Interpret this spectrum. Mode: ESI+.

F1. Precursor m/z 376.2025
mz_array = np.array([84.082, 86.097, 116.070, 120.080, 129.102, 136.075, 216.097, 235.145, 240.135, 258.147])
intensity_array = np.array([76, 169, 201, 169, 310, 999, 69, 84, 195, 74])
ion = ["C5H10N+", "C5H12N+", "C5H10NO2+", "", "", "C8H10NO+", "C8H14N3O4+", "C13H19N2O2+", "C11H18N3O3+", "C11H20N3O4+"]
Call: Tentative composition C16H30N3O7+. A better scan would help confirm this. Confidence 0.52. Observed at 115 s.

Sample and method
Species: Mus musculus
Acquired on: impact
Run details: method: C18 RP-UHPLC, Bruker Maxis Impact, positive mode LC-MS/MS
Keywords: GNPS, Metabolomics, mus musculus
